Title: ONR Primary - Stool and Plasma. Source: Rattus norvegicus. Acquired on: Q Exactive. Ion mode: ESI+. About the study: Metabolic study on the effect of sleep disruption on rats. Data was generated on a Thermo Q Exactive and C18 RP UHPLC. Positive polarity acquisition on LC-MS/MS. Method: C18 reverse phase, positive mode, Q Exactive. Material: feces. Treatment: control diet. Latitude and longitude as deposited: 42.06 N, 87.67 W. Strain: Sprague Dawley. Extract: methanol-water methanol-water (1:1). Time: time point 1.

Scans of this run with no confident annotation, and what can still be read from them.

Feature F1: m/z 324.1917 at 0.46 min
peak_list = [(70.066,0.24,"C4H8N+"),(72.081,0.54,"C4H10N+"),(74.061,0.11,"C3H8NO+"),(84.045,0.11,"C4H6NO+"),(84.081,0.76,"C5H10N+"),(86.097,0.28,"C5H12N+"),(129.103,0.09,"C6H13N2O+"),(130.086,0.28,"C6H12NO2+"),(175.119,0.09),(195.113,0.30,"C10H15N2O2+"),(236.128,0.48,"C13H18NO3+ loss of C3H8N2O"),(279.170,0.39,"C15H23N2O3+ loss of CH3NO"),(307.202,0.15),(324.192,1.00,"C16H26N3O4+ (precursor)")]
Result: Best ion formula, uncertain: C16H26N3O4+. This spectrum alone may not be enough to confirm it.

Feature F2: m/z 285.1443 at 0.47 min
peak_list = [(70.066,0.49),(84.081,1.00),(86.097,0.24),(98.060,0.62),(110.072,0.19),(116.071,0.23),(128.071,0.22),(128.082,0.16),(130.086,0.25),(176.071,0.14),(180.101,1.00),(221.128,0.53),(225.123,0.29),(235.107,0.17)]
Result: Losses from the precursor: C2H4O2 to 225.123, CH2O2 + H2O to 221.128. Low-mass fragments fit 130.086 C6H12NO2+, 128.082 C5H10N3O+, 128.071 C6H10NO2+, 116.071 C5H10NO2+, 110.072 C5H8N3+, 98.060 C5H8NO+, 86.097 C5H12N+, 84.081 C5H10N+, 70.066 C4H8N+. Commonly read as 110.072 (histidine immonium), 86.097 (leucine or isoleucine immonium), 84.081 (lysine or pipecolate immonium), though other structures fit.

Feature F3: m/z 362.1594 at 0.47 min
peak_list = [(56.050,0.13,"C3H6N+"),(70.066,0.31,"C4H8N+"),(72.081,0.19,"C4H10N+"),(84.081,0.82,"C5H10N+"),(86.097,0.45,"C5H12N+"),(116.071,0.12,"C5H10NO2+"),(129.102,0.16),(130.086,0.40,"C6H12NO2+"),(147.113,0.16),(175.119,0.20),(187.144,0.21),(262.108,0.13,"C14H16NO4+"),(301.130,0.31),(362.159,1.00,"C19H24NO6+ (precursor)")]
Result: Best ion formula, uncertain: C19H24NO6+. A better scan would help confirm this.

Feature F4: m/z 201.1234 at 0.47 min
peak_list = [(60.045,0.09,"C2H6NO+"),(70.066,0.28,"C4H8N+"),(72.081,0.20,"C4H10N+"),(84.045,0.12,"C4H6NO+"),(84.081,0.44,"C5H10N+"),(86.097,1.00,"C5H12N+"),(102.055,0.15,"C4H8NO2+ loss of C5H9NO"),(128.107,0.09,"C7H14NO+ loss of C2H3NO2"),(130.086,0.19,"C6H12NO2+ loss of C3H5NO"),(156.102,0.15,"C8H14NO2+ loss of CH3NO"),(156.138,0.15),(173.129,0.23,"C8H17N2O2+ loss of CO"),(175.119,0.12),(201.123,0.12,"C9H17N2O3+ (precursor)")]
Result: Best ion formula, uncertain: C9H17N2O3+. A better scan would help confirm this.

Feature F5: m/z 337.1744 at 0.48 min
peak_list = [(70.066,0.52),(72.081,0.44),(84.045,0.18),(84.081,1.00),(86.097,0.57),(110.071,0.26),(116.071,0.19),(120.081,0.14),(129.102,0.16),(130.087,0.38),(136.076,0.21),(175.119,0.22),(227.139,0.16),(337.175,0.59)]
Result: Low-mass fragments fit 136.076 C8H10NO+, 130.087 C6H12NO2+, 129.102 C6H13N2O+, 120.081 C8H10N+, 116.071 C5H10NO2+, 110.071 C5H8N3+, 86.097 C5H12N+, 84.081 C5H10N+, 84.045 C4H6NO+, 72.081 C4H10N+, 70.066 C4H8N+. Commonly read as 136.076 (tyrosine immonium), 110.071 (histidine immonium), 86.097 (leucine or isoleucine immonium), though other structures fit. Formula candidates: C17H25N2O5+, score 0.42; C12H26ClN6O3+, score 0.08.

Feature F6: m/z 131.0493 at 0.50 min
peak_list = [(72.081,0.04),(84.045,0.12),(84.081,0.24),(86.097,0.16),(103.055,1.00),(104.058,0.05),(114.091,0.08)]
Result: Losses from the precursor: CO to 103.055. Low-mass fragments fit 103.055 C8H7+, 84.081 C5H10N+. Commonly read as 84.081 (lysine or pipecolate immonium), though other structures fit.

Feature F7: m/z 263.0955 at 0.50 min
peak_list = [(70.066,0.08,"C4H8N+"),(72.081,0.06,"C4H10N+"),(84.045,0.03,"C4H6NO+"),(84.081,0.23,"C5H10N+"),(86.097,0.06),(110.072,0.05,"C5H8N3+"),(120.081,0.04,"C8H10N+"),(129.102,0.04),(130.086,0.05),(136.076,0.06,"C8H10NO+"),(147.113,0.03),(175.119,0.03),(232.078,0.04,"C11H12N4S+•"),(263.096,1.00,"C12H15N4OS+ (precursor)")]
Result: Likely Thiochrome, CC1=C(CCO)SC2=Nc3nc(C)ncc3CN21 (C12H14N4OS, [M+H]+).
Structure candidates for C12H14N4OS [M+H]+, most likely first: Thiochrome, CC1=C(CCO)SC2=Nc3nc(C)ncc3CN21 90%; not listed 10%

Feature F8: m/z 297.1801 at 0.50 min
peak_list = [(70.066,0.14,"C4H8N+"),(72.081,0.08,"C4H10N+"),(84.081,0.41,"C5H10N+"),(86.097,0.11,"C5H12N+"),(120.081,0.13,"C8H10N+"),(126.055,0.13,"C6H8NO2+"),(130.086,0.11,"C6H12NO2+"),(136.076,0.08,"C8H10NO+"),(192.102,1.00,"C11H14NO2+"),(194.117,0.16,"C11H16NO2+"),(197.128,0.07,"C10H17N2O2+"),(210.112,0.22,"C11H16NO3+ loss of C4H9NO"),(255.133,0.21,"C12H19N2O4+ loss of C3H6"),(297.180,0.97,"C15H25N2O4+ (precursor)")]
Result: Best ion formula, uncertain: C15H25N2O4+.

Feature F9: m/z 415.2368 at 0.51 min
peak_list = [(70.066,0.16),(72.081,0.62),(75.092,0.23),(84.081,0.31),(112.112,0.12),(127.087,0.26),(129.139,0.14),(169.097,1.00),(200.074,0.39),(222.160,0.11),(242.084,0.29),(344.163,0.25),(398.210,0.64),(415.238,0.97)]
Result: Losses from the precursor: NH3 to 398.210. Formula candidates: C19H35N4O4S+, score 0.81. The first would be C19H34N4O4S as [M+H]+. Assuming C19H35N4O4S+: assigned ions: 398.210 C19H32N3O4S+, 344.163 C15H26N3O4S+, 242.084 C11H16NO3S+, 222.160 C12H20N3O+, 200.074 C9H14NO2S+, 169.097 C8H13N2O2+, 129.139 C7H17N2+, 127.087 C6H11N2O+, 112.112 C7H14N+, 84.081 C5H10N+, 75.092 C3H11N2+, 72.081 C4H10N+, 70.066 C4H8N+.

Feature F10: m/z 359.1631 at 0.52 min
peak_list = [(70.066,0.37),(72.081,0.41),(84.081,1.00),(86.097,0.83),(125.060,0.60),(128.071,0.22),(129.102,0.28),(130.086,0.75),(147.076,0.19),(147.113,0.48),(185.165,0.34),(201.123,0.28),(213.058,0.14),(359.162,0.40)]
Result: Formula candidates: C16H27N2O5S+, score 0.55. The first would be C16H26N2O5S as [M+H]+. Assuming C16H27N2O5S+: fragments: 213.058 C10H13O3S+, 201.123 C9H17N2O3+, 185.165 C10H21N2O+, 147.113 C6H15N2O2+, 147.076 C5H11N2O3+, 130.086 C6H12NO2+, 129.102 C6H13N2O+, 128.071 C6H10NO2+, 125.060 C7H9O2+, 86.097 C5H12N+, 84.081 C5H10N+, 72.081 C4H10N+, 70.066 C4H8N+.

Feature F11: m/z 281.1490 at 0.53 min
peak_list = [(55.055,0.07,"C4H7+"),(70.066,0.14,"C4H8N+"),(72.081,0.59,"C4H10N+"),(84.081,0.48,"C5H10N+"),(86.097,0.15,"C5H12N+"),(120.081,0.25,"C8H10N+"),(130.086,0.12,"C6H12NO2+"),(136.076,0.09,"C8H10NO+"),(182.081,0.08,"C9H12NO3+ loss of C5H9NO"),(234.112,0.13,"C13H16NO3+ loss of CH5NO"),(235.144,0.08,"C13H19N2O2+ loss of CH2O2"),(262.107,0.07),(263.139,0.08,"C14H19N2O3+ loss of H2O"),(281.150,1.00,"C14H21N2O4+ (precursor)")]
Result: [M+H]+ of C14H20N2O4; a weak lead is Val-Tyr, CC(C)C(N)C(=O)NC(Cc1ccc(O)cc1)C(=O)O or something close to it.
Structure candidates for C14H20N2O4 [M+H]+, most likely first: Val-Tyr, CC(C)C(N)C(=O)NC(Cc1ccc(O)cc1)C(=O)O 68%; not listed 32%

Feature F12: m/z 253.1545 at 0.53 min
peak_list = [(70.066,0.60,"C4H8N+"),(72.081,0.12,"C4H10N+"),(84.081,0.38,"C5H10N+"),(101.060,0.11,"C5H9O2+"),(120.081,0.12,"C8H10N+"),(124.076,0.15,"C7H10NO+"),(136.076,0.11,"C8H10NO+"),(153.102,0.12,"C8H13N2O+"),(176.107,0.16,"C11H14NO+ loss of C2H7NO2"),(206.118,0.17,"C12H16NO2+ loss of CH5NO"),(207.112,0.11,"C11H15N2O2+ loss of C2H6O"),(235.144,0.34,"C13H19N2O2+ loss of H2O"),(236.128,0.12,"C13H18NO3+ loss of NH3"),(253.155,1.00,"C13H21N2O3+ (precursor)")]
Result: C13H21N2O3+; most likely C13H20N2O3 as [M+H]+. No structure assigned. A better scan would help confirm this.
Structure candidates for C13H20N2O3 [M+H]+, most likely first: NCCCCNC(Cc1ccc(O)cc1)C(=O)O 22%; N-(4-aminobutyl)-3-(3,4-dihydroxyphenyl)propanimidic acid, NCCCCNC(=O)CCc1ccc(O)c(O)c1 6%; NCCCCNC(=O)C(O)Cc1ccc(O)cc1 (in silico) 3%; not listed 69%

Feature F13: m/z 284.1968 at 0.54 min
peak_list = [(70.066,0.25,"C4H8N+"),(84.081,0.56,"C5H10N+"),(86.097,0.13,"C5H12N+"),(110.072,0.16,"C5H8N3+"),(130.086,0.12,"C6H12NO2+"),(177.139,0.20,"C11H17N2+"),(189.139,0.12,"C12H17N2+ loss of C2H9NO3"),(194.165,0.11,"C11H20N3+ loss of C3H6O3"),(221.128,0.12,"C12H17N2O2+ loss of C2H9NO"),(230.165,0.12,"C14H20N3+ loss of 3 H2O"),(231.149,0.13,"C14H19N2O+ loss of 2 H2O + NH3"),(238.155,0.12,"C12H20N3O2+ loss of C2H6O"),(267.170,0.27,"C14H23N2O3+ loss of NH3"),(284.197,1.00,"C14H26N3O3+ (precursor)")]
Result: Best ion formula, uncertain: C14H26N3O3+. A better scan would help confirm this.

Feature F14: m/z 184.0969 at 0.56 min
peak_list = [(72.081,0.20,"C4H10N+"),(84.081,0.38,"C5H10N+"),(86.097,0.75,"C5H12N+ loss of C4H2O3"),(89.042,0.48),(97.065,0.67,"C6H9O+ loss of C3H5NO2"),(115.050,0.17),(124.076,0.67,"C7H10NO+ loss of C2H4O2"),(125.060,1.00,"C7H9O2+ loss of C2H5NO"),(137.071,0.19),(139.087,0.55),(148.039,0.21),(166.050,0.72),(166.086,0.24,"C9H12NO2+ loss of H2O"),(184.097,0.66,"C9H14NO3+ (precursor)")]
Result: Best ion formula, uncertain: C9H14NO3+.

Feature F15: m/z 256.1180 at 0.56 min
peak_list = [(70.066,0.17,"C4H8N+"),(84.081,1.00,"C5H10N+"),(86.097,0.13,"C5H12N+"),(98.061,0.12,"C5H8NO+"),(126.055,0.15,"C6H8NO2+"),(130.086,0.25,"C6H12NO2+"),(148.112,0.11,"C10H14N+"),(164.107,0.12,"C10H14NO+ loss of C2H4O4"),(191.118,0.37),(192.100,0.11),(210.112,0.26),(227.139,0.40),(228.143,0.11),(256.116,0.44,"C12H18NO5+ (precursor)")]
Result: Best ion formula, uncertain: C12H18NO5+.

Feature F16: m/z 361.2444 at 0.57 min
peak_list = [(70.066,0.34,"C4H8N+"),(72.082,0.26,"C4H10N+"),(84.081,0.88,"C5H10N+"),(86.097,0.72,"C5H12N+"),(101.071,0.15,"C4H9N2O+"),(116.071,0.14,"C5H10NO2+"),(129.102,0.35,"C6H13N2O+"),(130.086,0.71,"C6H12NO2+"),(147.113,0.80,"C6H15N2O2+"),(175.119,0.12,"C6H15N4O2+"),(185.165,0.14,"C10H21N2O+"),(187.144,1.00,"C9H19N2O2+"),(215.139,0.16,"C10H19N2O3+"),(361.245,0.51,"C16H33N4O5+ (precursor)")]
Result: [M+H]+ of C16H32N4O5; a weak lead is threonylisoleucyllysine, CCC(C)C(NC(=O)C(N)C(C)O)C(=O)NC(CCCCN)C(=O)O or something close to it.
Structure candidates for C16H32N4O5 [M+H]+, most likely first: threonylisoleucyllysine, CCC(C)C(NC(=O)C(N)C(C)O)C(=O)NC(CCCCN)C(=O)O 11%; threonylleucyllysine, CC(C)CC(NC(=O)C(N)C(C)O)C(=O)NC(CCCCN)C(=O)O 9%; not listed 80%

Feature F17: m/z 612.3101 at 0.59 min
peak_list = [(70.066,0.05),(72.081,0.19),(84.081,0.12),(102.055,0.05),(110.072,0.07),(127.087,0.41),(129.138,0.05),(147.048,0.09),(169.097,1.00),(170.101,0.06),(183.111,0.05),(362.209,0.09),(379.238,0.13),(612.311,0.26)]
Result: Low-mass fragments fit 169.097 C8H13N2O2+, 129.138 C7H17N2+, 127.087 C6H11N2O+, 110.072 C5H8N3+, 102.055 C4H8NO2+, 84.081 C5H10N+, 72.081 C4H10N+.

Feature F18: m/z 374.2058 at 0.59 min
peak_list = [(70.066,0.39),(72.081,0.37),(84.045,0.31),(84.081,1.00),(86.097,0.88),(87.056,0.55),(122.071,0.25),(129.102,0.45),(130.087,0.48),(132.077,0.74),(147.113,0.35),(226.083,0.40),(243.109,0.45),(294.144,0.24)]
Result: Low-mass fragments fit 147.113 C6H15N2O2+, 130.087 C6H12NO2+, 129.102 C6H13N2O+, 122.071 C6H8N3+, 87.056 C3H7N2O+, 86.097 C5H12N+, 84.081 C5H10N+, 84.045 C4H6NO+, 72.081 C4H10N+, 70.066 C4H8N+. Commonly read as 84.081 (lysine or pipecolate immonium), 84.045 (glutamate or glutamine fragment), 70.066 (proline immonium), though other structures fit. Formula candidates: C20H28N3O4+, score 0.29.

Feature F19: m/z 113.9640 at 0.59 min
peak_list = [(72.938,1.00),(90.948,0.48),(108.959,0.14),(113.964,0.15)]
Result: Probably not a sample metabolite as such: iron adduct ion, FeC2H4NO+.

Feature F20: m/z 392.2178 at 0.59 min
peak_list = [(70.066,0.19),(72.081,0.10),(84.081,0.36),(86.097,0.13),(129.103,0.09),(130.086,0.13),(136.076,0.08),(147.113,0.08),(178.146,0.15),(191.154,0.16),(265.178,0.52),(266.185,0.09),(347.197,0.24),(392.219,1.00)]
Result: Losses from the precursor: CH3NO to 347.197. Low-mass fragments fit 147.113 C6H15N2O2+, 136.076 C8H10NO+, 130.086 C6H12NO2+, 129.103 C6H13N2O+, 86.097 C5H12N+, 84.081 C5H10N+, 72.081 C4H10N+, 70.066 C4H8N+. Commonly read as 136.076 (tyrosine immonium), 86.097 (leucine or isoleucine immonium), 84.081 (lysine or pipecolate immonium), though other structures fit. Formula candidates: C20H30N3O5+, score 0.40.

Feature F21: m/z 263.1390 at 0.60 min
peak_list = [(55.055,0.07,"C4H7+"),(70.066,0.12,"C4H8N+"),(72.081,0.07,"C4H10N+"),(84.045,0.04,"C4H6NO+"),(84.081,0.29,"C5H10N+"),(86.097,0.11,"C5H12N+"),(101.060,0.08,"C5H9O2+"),(110.072,0.05),(120.081,0.06,"C8H10N+"),(129.102,0.05,"C6H13N2O+"),(130.086,0.05,"C6H12NO2+"),(136.075,0.08,"C8H10NO+"),(163.087,0.25,"C9H11N2O+"),(263.139,1.00,"C14H19N2O3+ (precursor)")]
Result: Composition C14H19N2O3+; not identified further. A better scan would help confirm this.

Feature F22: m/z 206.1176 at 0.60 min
peak_list = [(70.066,0.04,"C4H8N+"),(72.081,0.03,"C4H10N+"),(81.034,0.03,"C5H5O+"),(84.081,0.09,"C5H10N+"),(89.042,0.29),(100.076,0.04,"C5H10NO+"),(101.060,0.03,"C5H9O2+"),(107.049,0.27,"C7H7O+ loss of C5H9NO"),(108.045,0.06,"C6H6NO+ loss of C6H10O"),(120.081,0.03,"C8H10N+ loss of C4H6O2"),(149.059,0.06,"C9H9O2+ loss of C3H7N"),(160.040,0.05),(188.070,0.03),(206.118,1.00,"C12H16NO2+ (precursor)")]
Result: Composition C12H16NO2+; not identified further. A better scan would help confirm this.
Structure candidates, most likely first: N-cyclopropyl-3-(4-hydroxyphenyl)propanamide, O=C(CCc1ccc(O)cc1)NC1CC1 as [M+H]+ 38%; O=C(CCc1ccc(O)cc1)NCCCO as [M+H-H2O]+ (in silico) 3%; not listed 59%

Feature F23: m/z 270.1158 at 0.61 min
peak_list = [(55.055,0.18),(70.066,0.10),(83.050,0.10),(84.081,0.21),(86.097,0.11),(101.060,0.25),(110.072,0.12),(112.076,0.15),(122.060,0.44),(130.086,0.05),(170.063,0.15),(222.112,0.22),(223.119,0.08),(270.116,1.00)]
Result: Losses from the precursor: CH4S to 222.112. Formula candidates: C13H20NO3S+, score 0.58. The first would be C13H19NO3S as [M+H]+. Assuming C13H20NO3S+: peaks explained: 222.112 C12H16NO3+, 170.063 C8H12NOS+, 130.086 C6H12NO2+, 122.060 C7H8NO+, 112.076 C6H10NO+, 101.060 C5H9O2+, 86.097 C5H12N+, 84.081 C5H10N+, 83.050 C5H7O+, 70.066 C4H8N+, 55.055 C4H7+.

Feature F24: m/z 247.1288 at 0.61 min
peak_list = [(70.066,0.29,"C4H8N+"),(72.081,0.23,"C4H10N+"),(84.081,0.40,"C5H10N+"),(86.097,1.00,"C5H12N+"),(88.040,0.50,"C3H6NO2+"),(104.053,0.29),(116.071,0.44,"C5H10NO2+"),(132.102,0.67,"C6H14NO2+"),(141.102,0.30,"C7H13N2O+"),(147.113,0.20,"C6H15N2O2+"),(166.086,0.32,"C9H12NO2+ loss of CH7NO3"),(187.108,0.20,"C8H15N2O3+ loss of C2H4O2"),(201.123,0.57,"C9H17N2O3+ loss of CH2O2"),(212.092,0.26,"C10H14NO4+ loss of H2O + NH3")]
Result: C10H19N2O5+; most likely C10H18N2O5 as [M+H]+. No structure assigned.
Structure candidates for C10H18N2O5 [M+H]+, most likely first: Asp-Ile, CCC(C)C(NC(=O)C(N)CC(=O)O)C(=O)O 30%; aspartylleucine, CC(C)CC(NC(=O)C(N)CC(=O)O)C(=O)O 18%; not listed 52%

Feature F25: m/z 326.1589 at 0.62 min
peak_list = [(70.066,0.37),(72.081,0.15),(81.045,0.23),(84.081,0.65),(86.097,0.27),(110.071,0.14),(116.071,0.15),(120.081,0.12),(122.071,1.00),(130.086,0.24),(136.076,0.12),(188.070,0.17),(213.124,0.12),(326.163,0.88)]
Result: Low-mass fragments fit 136.076 C8H10NO+, 130.086 C6H12NO2+, 122.071 C6H8N3+, 120.081 C8H10N+, 116.071 C5H10NO2+, 110.071 C5H8N3+, 86.097 C5H12N+, 84.081 C5H10N+, 81.045 C4H5N2+, 72.081 C4H10N+, 70.066 C4H8N+. Commonly read as 86.097 (leucine or isoleucine immonium), 84.081 (lysine or pipecolate immonium), 70.066 (proline immonium), though other structures fit.

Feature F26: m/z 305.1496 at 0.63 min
peak_list = [(55.055,0.10,"C4H7+"),(70.066,0.29,"C4H8N+"),(72.081,0.14,"C4H10N+"),(84.081,1.00,"C5H10N+"),(86.097,0.46,"C5H12N+"),(89.042,0.12),(101.060,0.19,"C5H9O2+"),(110.072,0.12),(116.071,0.10,"C5H10NO2+"),(128.071,0.10,"C6H10NO2+"),(130.086,0.44,"C6H12NO2+"),(176.070,0.17,"C10H10NO2+"),(187.086,0.20,"C11H11N2O+"),(305.148,0.67,"C16H21N2O4+ (precursor)")]
Result: Best ion formula, uncertain: C16H21N2O4+. This ion alone may not settle the call.

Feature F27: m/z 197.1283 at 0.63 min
peak_list = [(70.066,0.21,"C4H8N+"),(84.045,0.70,"C4H6NO+"),(84.081,0.30,"C5H10N+"),(86.097,0.81,"C5H12N+"),(89.042,0.87),(95.061,1.00,"C5H7N2+"),(96.045,0.21,"C5H6NO+"),(97.076,0.27,"C5H9N2+"),(112.087,0.58),(127.039,0.16),(129.066,0.12,"C5H9N2O2+ loss of C5H8"),(134.096,0.23,"C9H12N+ loss of CH5NO2"),(136.076,0.14,"C8H10NO+ loss of C2H7NO"),(197.128,0.65,"C10H17N2O2+ (precursor)")]
Result: Best ion formula, uncertain: C10H17N2O2+.

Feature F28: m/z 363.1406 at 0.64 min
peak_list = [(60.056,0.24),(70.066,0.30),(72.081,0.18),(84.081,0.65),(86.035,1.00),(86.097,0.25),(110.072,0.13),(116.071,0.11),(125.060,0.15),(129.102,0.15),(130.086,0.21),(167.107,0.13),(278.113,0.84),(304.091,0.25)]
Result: Low-mass fragments fit 130.086 C6H12NO2+, 129.102 C6H13N2O+, 125.060 C7H9O2+, 116.071 C5H10NO2+, 110.072 C5H8N3+, 86.097 C5H12N+, 84.081 C5H10N+, 72.081 C4H10N+, 70.066 C4H8N+. Commonly read as 86.097 (leucine or isoleucine immonium), 84.081 (lysine or pipecolate immonium), 70.066 (proline immonium), though other structures fit. Formula candidates: C15H19N6O5+, score 0.21.

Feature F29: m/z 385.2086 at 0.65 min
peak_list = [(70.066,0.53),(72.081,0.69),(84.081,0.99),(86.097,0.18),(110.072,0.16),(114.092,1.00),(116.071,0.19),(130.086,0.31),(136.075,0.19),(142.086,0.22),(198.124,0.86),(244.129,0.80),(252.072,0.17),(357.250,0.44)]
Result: Low-mass fragments fit 142.086 C7H12NO2+, 130.086 C6H12NO2+, 116.071 C5H10NO2+, 114.092 C6H12NO+, 110.072 C5H8N3+, 86.097 C5H12N+, 84.081 C5H10N+, 72.081 C4H10N+, 70.066 C4H8N+. Commonly read as 110.072 (histidine immonium), 86.097 (leucine or isoleucine immonium), 84.081 (lysine or pipecolate immonium), though other structures fit. Formula candidates: C17H29N4O6+, score 0.16.
